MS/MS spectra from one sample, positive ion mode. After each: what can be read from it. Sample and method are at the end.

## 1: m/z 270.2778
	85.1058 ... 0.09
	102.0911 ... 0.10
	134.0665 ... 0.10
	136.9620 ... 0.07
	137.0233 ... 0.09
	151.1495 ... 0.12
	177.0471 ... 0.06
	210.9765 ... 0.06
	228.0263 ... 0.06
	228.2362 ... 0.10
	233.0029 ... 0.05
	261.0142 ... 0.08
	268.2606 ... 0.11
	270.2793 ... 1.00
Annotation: Tentative composition C17H36NO+. This scan alone may not settle the call. Elutes at 7.2 min.

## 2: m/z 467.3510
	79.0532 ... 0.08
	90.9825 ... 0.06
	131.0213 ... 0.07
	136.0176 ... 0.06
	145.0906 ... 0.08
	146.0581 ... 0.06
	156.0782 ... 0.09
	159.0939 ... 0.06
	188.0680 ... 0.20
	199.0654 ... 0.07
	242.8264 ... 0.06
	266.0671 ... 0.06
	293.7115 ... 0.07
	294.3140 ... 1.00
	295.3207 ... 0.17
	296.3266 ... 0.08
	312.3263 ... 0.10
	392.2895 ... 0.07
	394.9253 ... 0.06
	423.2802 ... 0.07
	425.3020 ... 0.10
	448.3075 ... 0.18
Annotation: Composition C29H48NaO3+; not identified further. Another ion of the same compound would help confirm this. Elutes at 7.3 min.

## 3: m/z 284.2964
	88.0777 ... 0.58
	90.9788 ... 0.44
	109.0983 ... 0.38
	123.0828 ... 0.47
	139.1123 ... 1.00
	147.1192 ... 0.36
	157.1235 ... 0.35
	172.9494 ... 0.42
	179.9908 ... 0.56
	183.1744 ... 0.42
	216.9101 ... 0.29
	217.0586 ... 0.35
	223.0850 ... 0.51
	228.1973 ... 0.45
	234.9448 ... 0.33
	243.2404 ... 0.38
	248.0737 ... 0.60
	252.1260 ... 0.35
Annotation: Tentative composition C18H38NO+. This scan alone may not settle the call. Elutes at 7.3 min.

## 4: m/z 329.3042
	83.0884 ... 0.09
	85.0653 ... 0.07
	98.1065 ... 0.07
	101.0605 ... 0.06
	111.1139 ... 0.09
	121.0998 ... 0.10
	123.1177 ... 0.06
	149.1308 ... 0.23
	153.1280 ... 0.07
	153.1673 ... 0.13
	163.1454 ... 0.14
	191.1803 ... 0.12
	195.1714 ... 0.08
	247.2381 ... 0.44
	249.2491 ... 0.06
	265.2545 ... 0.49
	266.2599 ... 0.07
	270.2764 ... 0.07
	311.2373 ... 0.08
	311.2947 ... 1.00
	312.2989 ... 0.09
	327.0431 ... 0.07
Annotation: C20H41O3+; most likely C20H40O3 as [M+H]+. No structure assigned. Elutes at 7.5 min.

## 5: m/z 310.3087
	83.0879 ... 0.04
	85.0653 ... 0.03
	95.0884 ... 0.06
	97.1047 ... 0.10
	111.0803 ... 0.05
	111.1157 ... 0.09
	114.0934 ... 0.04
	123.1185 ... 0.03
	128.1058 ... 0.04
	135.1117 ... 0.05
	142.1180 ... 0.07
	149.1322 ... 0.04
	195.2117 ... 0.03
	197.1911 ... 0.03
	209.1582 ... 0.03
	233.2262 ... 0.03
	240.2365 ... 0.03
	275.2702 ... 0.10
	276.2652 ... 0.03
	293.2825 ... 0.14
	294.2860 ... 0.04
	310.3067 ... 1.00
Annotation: Tentatively the lipid FA 20:1 amide (C20H39NO, [M+H]+). Elutes at 7.7 min.

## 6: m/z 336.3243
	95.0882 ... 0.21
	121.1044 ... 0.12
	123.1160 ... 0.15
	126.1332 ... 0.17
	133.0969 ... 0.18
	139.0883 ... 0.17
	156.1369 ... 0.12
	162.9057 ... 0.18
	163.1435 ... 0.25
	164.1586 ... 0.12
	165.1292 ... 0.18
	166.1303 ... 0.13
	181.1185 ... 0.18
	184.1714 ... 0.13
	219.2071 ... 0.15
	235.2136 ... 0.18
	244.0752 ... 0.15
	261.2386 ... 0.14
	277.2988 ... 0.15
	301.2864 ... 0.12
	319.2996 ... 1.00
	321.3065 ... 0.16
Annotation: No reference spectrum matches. Candidate ion formulas, none certain: C22H42NO+ (20% of fragment height). Losses from the precursor: H2O + NH3 to 301.2864. Elutes at 7.8 min.

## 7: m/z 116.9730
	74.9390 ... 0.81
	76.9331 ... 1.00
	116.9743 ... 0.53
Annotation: Reads as inorganic or metal-containing ion. (p = 0.80). Elutes at 8.0 min.

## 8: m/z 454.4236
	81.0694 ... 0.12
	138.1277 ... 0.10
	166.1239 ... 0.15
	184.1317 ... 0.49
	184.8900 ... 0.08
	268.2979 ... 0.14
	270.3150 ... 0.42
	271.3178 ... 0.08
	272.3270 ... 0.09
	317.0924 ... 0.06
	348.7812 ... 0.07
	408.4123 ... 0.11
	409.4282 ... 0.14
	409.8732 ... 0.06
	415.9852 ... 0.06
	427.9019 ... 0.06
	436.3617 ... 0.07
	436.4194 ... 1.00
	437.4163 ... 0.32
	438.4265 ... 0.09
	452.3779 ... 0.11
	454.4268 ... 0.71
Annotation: Tentative composition C28H56NO3+. This scan alone may not settle the call. Elutes at 8.2 min.

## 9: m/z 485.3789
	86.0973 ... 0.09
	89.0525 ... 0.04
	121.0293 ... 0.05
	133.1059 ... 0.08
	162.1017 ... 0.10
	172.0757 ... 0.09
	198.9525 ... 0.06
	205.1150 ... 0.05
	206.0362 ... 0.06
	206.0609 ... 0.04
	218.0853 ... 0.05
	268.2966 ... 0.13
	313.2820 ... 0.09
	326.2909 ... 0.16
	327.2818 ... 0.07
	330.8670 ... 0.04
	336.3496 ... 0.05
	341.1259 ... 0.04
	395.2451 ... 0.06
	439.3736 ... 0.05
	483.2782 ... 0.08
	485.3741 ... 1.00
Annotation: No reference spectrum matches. No formula scored well. Losses from the precursor: CH2O2 to 439.3736. Fragments with one fitting formula: 86.0973 C5H12N+. Often a marker: 86.0973 (leucine or isoleucine immonium); isomers are possible. Elutes at 8.5 min.

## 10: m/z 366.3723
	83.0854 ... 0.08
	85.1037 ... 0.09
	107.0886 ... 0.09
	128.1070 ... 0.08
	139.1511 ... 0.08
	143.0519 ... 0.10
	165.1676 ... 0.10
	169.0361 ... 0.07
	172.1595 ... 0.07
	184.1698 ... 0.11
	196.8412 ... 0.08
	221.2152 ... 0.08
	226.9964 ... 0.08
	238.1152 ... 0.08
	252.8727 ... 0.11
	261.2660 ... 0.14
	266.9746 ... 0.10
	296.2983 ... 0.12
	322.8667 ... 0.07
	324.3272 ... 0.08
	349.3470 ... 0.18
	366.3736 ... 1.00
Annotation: Tentative composition C24H48NO+. Elutes at 8.8 min.

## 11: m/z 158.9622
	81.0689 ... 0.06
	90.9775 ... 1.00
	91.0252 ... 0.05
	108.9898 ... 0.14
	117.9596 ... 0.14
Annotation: Reads as inorganic or metal-containing ion. (p = 0.80). Elutes at 9.1 min.

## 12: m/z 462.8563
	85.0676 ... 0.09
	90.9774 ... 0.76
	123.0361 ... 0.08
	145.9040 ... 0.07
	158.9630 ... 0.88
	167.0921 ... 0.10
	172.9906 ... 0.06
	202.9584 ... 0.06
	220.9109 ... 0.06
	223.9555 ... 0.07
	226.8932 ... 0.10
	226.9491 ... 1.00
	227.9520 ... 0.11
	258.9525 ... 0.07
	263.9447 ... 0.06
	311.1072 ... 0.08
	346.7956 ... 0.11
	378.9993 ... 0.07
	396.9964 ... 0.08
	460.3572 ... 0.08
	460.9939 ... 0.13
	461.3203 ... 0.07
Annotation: Reads as inorganic or metal-containing ion. (p = 0.80). Elutes at 9.6 min.

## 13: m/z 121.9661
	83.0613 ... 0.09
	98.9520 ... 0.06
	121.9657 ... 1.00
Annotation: Reads as inorganic or metal-containing ion. This scan alone may not settle the call. (p = 0.52). Elutes at 9.8 min.

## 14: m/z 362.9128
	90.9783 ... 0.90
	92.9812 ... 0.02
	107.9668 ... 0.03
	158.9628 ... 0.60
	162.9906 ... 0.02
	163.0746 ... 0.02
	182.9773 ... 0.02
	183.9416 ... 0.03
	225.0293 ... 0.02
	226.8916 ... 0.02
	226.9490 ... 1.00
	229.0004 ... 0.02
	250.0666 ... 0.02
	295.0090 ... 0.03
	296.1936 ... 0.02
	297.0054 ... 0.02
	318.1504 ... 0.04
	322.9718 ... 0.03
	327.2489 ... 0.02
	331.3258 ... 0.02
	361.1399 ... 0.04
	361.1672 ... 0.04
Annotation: Reads as inorganic or metal-containing ion. (p = 0.80). Elutes at 10.3 min.

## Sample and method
Sample origin: Homo sapiens
Acquired on: impact
Run details: extract: ethanol-water (9:1); clinical group: healthy; time: day 6; method: C18 reverse phase, ESI positive, Maxis Impact HD; material: feces
Study: Malawi Legume Study
Tags: Stool, metabolomics
